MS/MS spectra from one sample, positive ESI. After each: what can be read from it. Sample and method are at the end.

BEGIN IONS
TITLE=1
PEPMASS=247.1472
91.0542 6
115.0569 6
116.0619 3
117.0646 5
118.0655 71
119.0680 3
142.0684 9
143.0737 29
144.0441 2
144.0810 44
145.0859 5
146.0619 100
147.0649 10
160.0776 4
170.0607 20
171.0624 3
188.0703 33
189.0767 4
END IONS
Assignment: Small ions: 91.0542 C7H7+. Eluted at 0.6 min.

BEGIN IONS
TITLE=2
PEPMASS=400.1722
113.9680 8
115.9606 34
131.9732 9
133.9709 40
151.9837 19
221.1086 100 C15H13N2+ loss of C6H13NO3S
222.1118 20
245.9417 9
247.1173 9 C15H19OS+ loss of C6H7N3O2
247.9377 11
269.0760 7 C15H13N2OS+ loss of C6H13NO2
274.9366 7
311.9493 6
331.9612 6
339.2201 10
352.2014 12
373.9720 13
393.9830 7
END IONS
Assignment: Likely Quetiapine Sulfoxide, [O-][S+]1c2ccccc2N=C(N2CCN(CCOCCO)CC2)c2ccccc21 or a close isomer (C21H25N3O3S, [M+H]+). Class: Benzothiazepines. Eluted at 1.5 min.
Chance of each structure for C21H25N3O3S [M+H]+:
  Quetiapine Sulfoxide, [O-][S+]1c2ccccc2N=C(N2CCN(CCOCCO)CC2)c2ccccc21 0.44
  [O-][N+]1(CCOCCO)CCN(C2=Nc3ccccc3Sc3ccccc32)CC1 0.07
  something else 0.49

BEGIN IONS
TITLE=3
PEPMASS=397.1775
115.9603 5
117.0699 7 C9H9+
118.0662 14 C8H8N+
119.0661 3
131.0753 3
133.9724 9
144.0830 6
146.0969 7 C10H12N+
162.0923 3
164.0719 21 C9H10NO2+
190.0872 100 C11H12NO2+
191.0917 5
221.1073 9
247.9339 4
269.9385 3
337.1993 3
351.1705 63
352.1762 12
END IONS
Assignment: [M+H]+ of C22H24N2O5: Benazeprilat, O=C(O)CN1C(=O)C(NC(CCc2ccccc2)C(=O)O)CCc2ccccc21, or an isomer much like it. A better scan would help confirm this. Eluted at 1.7 min.
Chance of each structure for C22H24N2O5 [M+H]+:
  Benazeprilat, O=C(O)CN1C(=O)C(NC(CCc2ccccc2)C(=O)O)CCc2ccccc21 0.93
  something else 0.07

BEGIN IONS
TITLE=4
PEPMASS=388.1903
112.0891 7
133.0673 56
134.0705 16
151.0385 5
163.0779 8
166.0570 5
173.0636 7
179.0694 18 C8H9N3O2+•
191.0714 100 C11H11O3+ loss of C9H15N3O2
192.0780 12 C9H10N3O2+ loss of C11H16O3
217.0720 8
247.9337 6
259.8565 5
285.1169 6
311.1351 7
353.1512 12 C20H21N2O4+ loss of H2O + NH3
371.1661 12
388.1883 60 precursor
END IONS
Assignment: Best ion formula, uncertain: C20H26N3O5+. A better scan would help confirm this. Eluted at 1.9 min.

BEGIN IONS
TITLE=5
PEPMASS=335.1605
212.1050 8
213.1036 14 C13H13N2O+ loss of C4H10O4
214.1234 9 C14H16NO+ loss of C3H7NO4
225.0665 10
226.0780 17
227.0871 8
228.0848 9
229.1356 38 C14H17N2O+ loss of C3H6O4
230.1242 8
240.0979 7
241.0970 58 C11H15NO5+•
242.1001 12
255.1106 14 C12H17NO5+•
257.1290 100 C15H17N2O2+ loss of C2H6O3
258.1296 13
275.1429 9
283.1063 7
285.1211 15
END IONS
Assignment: Likely formula C17H22N2O5 ([M+H]+, ion C17H23N2O5+). Eluted at 2.4 min.

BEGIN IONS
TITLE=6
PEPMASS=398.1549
115.9606 3
133.9695 4
146.0847 2
172.0997 9
210.0371 16 C10H10O3S+•
211.0414 4
221.1089 34 C15H13N2+ loss of C6H11NO3S
222.1123 4
247.1252 10 C17H15N2+ loss of C4H9NO3S
248.1241 2
253.0807 100 C15H13N2S+ loss of C6H11NO3
254.0832 14
255.0793 4 C14H11N2O3+ loss of C7H13NS
279.0947 30 C20H11N2+ loss of CH13NO3S
280.0965 4
281.1058 2
339.2226 2
398.1512 7
END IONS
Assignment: Likely O=C(O)COCCN1CCN(C2=Nc3ccccc3Sc3ccccc32)CC1 (C21H23N3O3S, [M+H]+). Class: Benzothiazepines. Eluted at 2.5 min.
Chance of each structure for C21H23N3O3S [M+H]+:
  O=C(O)COCCN1CCN(C2=Nc3ccccc3Sc3ccccc32)CC1 0.73
  something else 0.27

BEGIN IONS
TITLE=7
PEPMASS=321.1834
93.0601 7
101.0602 5 C5H9O2+
108.0812 62 C7H10N+
109.0880 8
126.0889 15
134.1052 6
136.0771 91 C8H10NO+ loss of C9H15NO3
150.0656 6
150.0917 100 C9H12NO+ loss of C8H13NO3
151.0953 13
168.1038 45 C9H14NO2+ loss of C8H11NO2
169.1055 9
178.0865 24 C10H12NO2+ loss of C7H13NO2
179.0928 6
196.1002 36
197.1015 6
233.1702 7
275.1737 7
END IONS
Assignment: Likely formula C17H24N2O4 ([M+H]+, ion C17H25N2O4+). Eluted at 2.6 min.

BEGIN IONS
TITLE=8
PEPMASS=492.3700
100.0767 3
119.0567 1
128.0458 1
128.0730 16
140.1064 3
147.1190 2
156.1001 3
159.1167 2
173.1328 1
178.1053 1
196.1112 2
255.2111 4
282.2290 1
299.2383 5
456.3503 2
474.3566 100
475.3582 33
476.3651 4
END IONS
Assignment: Best ion formula, uncertain: C29H50NO5+. Another ion of the same compound would help confirm this. Eluted at 2.6 min.

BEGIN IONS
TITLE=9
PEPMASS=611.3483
299.1329 6
301.1565 14 C17H21N2O3+
329.1457 12
343.1643 16 C14H23N4O6+
344.1700 58 C14H24N4O6+•
345.1772 10
466.2363 10 C26H32N3O5+ loss of C7H15NO2
467.2295 8 C25H31N4O5+ loss of C8H16O2
468.2017 10
468.2466 100 C30H32N2O3+•
469.2573 29
486.2665 8 C31H36NO4+ loss of C2H11N3O3
558.0148 5
593.2836 7
593.3322 46
594.3373 40
595.3401 8
611.3502 9 precursor
END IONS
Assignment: Likely formula C33H46N4O7 ([M+H]+, ion C33H47N4O7+). Class: Tetrapyrroles and derivatives. A better scan would help confirm this. Eluted at 2.6 min.

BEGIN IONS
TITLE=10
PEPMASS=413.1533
107.0496 12 C7H7O+
146.0599 6
225.0971 5
226.1544 5
248.1071 7
248.8952 5
261.1041 19 C17H13N2O+ loss of C8H8O3
263.1039 6 C13H15N2O4+ loss of C12H6
331.2221 9
335.0704 5
339.2269 6
367.1476 100 C24H19N2O2+ loss of CH2O2
368.1467 24
413.1500 70 precursor
END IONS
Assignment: Likely formula C25H20N2O4 ([M+H]+, ion C25H21N2O4+). Eluted at 2.7 min.

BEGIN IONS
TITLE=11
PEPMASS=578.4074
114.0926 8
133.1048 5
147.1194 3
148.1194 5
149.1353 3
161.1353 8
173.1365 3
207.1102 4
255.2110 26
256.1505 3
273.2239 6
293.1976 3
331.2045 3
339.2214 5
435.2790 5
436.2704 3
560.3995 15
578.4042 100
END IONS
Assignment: Precursor loses H2O to 560.3995. Small ions: 114.0926 C6H12NO+. Eluted at 2.8 min.

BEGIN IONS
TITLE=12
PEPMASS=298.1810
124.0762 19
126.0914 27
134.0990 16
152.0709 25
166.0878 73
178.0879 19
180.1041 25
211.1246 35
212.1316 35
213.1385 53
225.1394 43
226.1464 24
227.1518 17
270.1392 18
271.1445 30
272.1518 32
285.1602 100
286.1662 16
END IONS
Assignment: Not annotated. Eluted at 3.0 min.

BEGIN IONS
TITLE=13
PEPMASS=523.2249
107.0503 42 C7H7O+
108.0564 3
146.0603 3
188.0736 15
213.0917 5 C14H13O2+
234.0938 3
236.1082 40 C16H14NO+
237.1118 5
252.1014 6
272.1514 12
294.0541 3
294.1129 100 C18H16NO3+
295.1162 19
306.1027 3
311.1413 6 C18H19N2O3+
340.1313 4
400.1534 28
401.1591 6
END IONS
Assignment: Best ion formula, uncertain: C32H31N2O5+. Eluted at 3.0 min.

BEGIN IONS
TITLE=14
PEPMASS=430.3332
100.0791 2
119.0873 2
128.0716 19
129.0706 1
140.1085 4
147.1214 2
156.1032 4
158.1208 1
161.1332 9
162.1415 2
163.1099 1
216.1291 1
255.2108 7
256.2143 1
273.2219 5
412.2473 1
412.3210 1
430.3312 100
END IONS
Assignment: Small ions: 161.1332 C12H17+, 156.1032 C8H14NO2+, 140.1085 C8H14NO+, 129.0706 C10H9+, 128.0716 C6H10NO2+, 119.0873 C9H11+. Eluted at 3.0 min.

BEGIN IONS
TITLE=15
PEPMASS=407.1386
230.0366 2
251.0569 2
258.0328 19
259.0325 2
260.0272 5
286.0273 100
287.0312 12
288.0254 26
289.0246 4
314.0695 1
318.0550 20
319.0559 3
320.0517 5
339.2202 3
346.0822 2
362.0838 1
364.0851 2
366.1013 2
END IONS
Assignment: Amlodipine metabolite M9, CCOC(=O)c1c(COCCN)nc(C)c(C(=O)OC)c1-c1ccccc1Cl; C20H23ClN2O5, [M+H]+. No standard was run. Some main peaks are unassigned, so the spectrum may be mixed. Eluted at 3.1 min.

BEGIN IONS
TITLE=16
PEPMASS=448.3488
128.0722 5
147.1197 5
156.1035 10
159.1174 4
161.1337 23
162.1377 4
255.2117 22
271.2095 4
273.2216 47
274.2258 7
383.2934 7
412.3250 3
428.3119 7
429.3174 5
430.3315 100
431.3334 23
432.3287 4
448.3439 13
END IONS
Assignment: Small ions: 161.1337 C12H17+, 156.1035 C8H14NO2+. Eluted at 3.1 min.

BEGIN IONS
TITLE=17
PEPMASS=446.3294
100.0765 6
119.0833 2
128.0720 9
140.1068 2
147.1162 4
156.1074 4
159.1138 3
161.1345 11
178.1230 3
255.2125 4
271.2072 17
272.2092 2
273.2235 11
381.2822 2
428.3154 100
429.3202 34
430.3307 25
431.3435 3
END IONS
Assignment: The ion is C27H44NO4+. A better scan would help confirm this. Eluted at 3.2 min.

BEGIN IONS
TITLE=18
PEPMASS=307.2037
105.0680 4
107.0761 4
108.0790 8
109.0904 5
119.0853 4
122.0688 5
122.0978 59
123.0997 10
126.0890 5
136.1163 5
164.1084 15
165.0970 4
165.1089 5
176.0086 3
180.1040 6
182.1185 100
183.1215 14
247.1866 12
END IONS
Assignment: Small ions: 164.1084 C10H14NO+, 122.0978 C8H12N+. Ranked ion formulas (unconfirmed): C17H27N2O3+, score 0.41. Eluted at 3.3 min.

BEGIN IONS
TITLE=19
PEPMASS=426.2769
122.0976 7 C8H12N+
126.0920 4 C7H12NO+
134.0938 4 C4H12N3O2+
150.0922 4 C9H12NO+
178.0848 4
180.1003 3
208.1424 3
227.1540 5
254.0625 3
272.1578 4
287.1656 3
300.1808 9
301.1920 100 C18H25N2O2+ loss of C7H11NO
302.1667 5
302.1944 13
303.1689 3
303.2002 3
426.2757 31 precursor
END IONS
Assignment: Best ion formula, uncertain: C25H36N3O3+. Eluted at 3.4 min.

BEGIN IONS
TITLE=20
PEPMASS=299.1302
93.0702 9 C7H9+
103.0549 6 C8H7+ loss of C10H12O4
105.0726 31
107.0502 100 C7H7O+ loss of C11H12O3
108.0532 6
132.0474 6
133.0662 60 C9H9O+ loss of C9H10O3
145.0678 34
146.0722 7
157.0667 6 C11H9O+ loss of C7H10O3
159.0793 15
169.0205 5
220.0880 5
245.0940 25
246.1100 5
247.0818 5
248.0892 6
263.1087 13 C18H15O2+ loss of 2 H2O
END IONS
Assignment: The ion is C18H19O4+. A better scan would help confirm this. Eluted at 3.5 min.
Chance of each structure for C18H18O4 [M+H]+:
  Enterolactone, O=C1OCC(Cc2cccc(O)c2)C1Cc1cccc(O)c1 0.21
  3,4-bis[(4-hydroxyphenyl)methyl]oxolan-2-one, O=C1OCC(Cc2ccc(O)cc2)C1Cc1ccc(O)cc1 0.06
  something else 0.73

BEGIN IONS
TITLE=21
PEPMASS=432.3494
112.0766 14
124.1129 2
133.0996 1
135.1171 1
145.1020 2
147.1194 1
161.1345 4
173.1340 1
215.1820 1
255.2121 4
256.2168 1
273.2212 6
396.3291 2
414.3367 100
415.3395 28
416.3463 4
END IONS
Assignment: The ion is C27H46NO3+. A better scan would help confirm this. Eluted at 3.6 min.

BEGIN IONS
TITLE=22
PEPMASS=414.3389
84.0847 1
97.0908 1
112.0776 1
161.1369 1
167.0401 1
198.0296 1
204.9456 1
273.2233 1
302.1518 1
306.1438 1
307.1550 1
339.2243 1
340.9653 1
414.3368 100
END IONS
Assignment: Best ion formula, uncertain: C27H44NO2+. A better scan would help confirm this. Eluted at 3.6 min.

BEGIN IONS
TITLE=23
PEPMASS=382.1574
99.9979 2
100.0798 2
134.0502 2
173.1019 2
182.0505 100
183.0567 10
187.0329 2
194.0517 21 C7H8N5S+ loss of C9H16O4
194.0891 2
250.1125 65
251.1162 7
274.8226 2
307.1819 2
331.2176 2
339.2251 7
382.1563 4 precursor
END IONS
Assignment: Likely CSc1nc(NCC=C(C)C)c2ncn(C3OC(CO)C(O)C3O)c2n1 (C16H23N5O4S, [M+H]+). Class: Purine nucleosides. Eluted at 3.6 min.
Chance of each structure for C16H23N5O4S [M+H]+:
  CSc1nc(NCC=C(C)C)c2ncn(C3OC(CO)C(O)C3O)c2n1 0.76
  something else 0.24

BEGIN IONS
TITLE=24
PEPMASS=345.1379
165.0705 26 C13H9+ loss of C6H13ClN2O2
166.0788 73 C13H10+•
167.0823 6
193.0765 5 C13H9N2+ loss of C6H13ClO2
199.0321 1
201.0478 100 C13H10Cl+ from *C(c1ccccc1)c1ccc(Cl)cc1
202.0516 15
203.0448 25
204.0465 2
END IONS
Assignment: Likely De(carboxymethoxy) cetirizine acetic acid, O=C(O)CN1CCN(C(c2ccccc2)c2ccc(Cl)cc2)CC1 (C19H21ClN2O2, [M+H]+). Class: Benzene and substituted derivatives. Eluted at 3.6 min.
Chance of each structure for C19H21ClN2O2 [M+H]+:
  De(carboxymethoxy) cetirizine acetic acid, O=C(O)CN1CCN(C(c2ccccc2)c2ccc(Cl)cc2)CC1 0.78
  something else 0.22

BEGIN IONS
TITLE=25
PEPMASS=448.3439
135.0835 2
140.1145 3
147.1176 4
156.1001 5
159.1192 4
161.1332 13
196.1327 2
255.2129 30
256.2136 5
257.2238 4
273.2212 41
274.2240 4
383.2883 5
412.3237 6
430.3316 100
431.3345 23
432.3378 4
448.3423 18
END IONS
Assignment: The ion is C27H46NO4+. A better scan would help confirm this. Eluted at 3.7 min.

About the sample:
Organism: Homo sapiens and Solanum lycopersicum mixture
Mass spectrometer: maXis
Extract: 70/30 methanol/water, SPE Oasis HLB
Serum percent: 75
Material: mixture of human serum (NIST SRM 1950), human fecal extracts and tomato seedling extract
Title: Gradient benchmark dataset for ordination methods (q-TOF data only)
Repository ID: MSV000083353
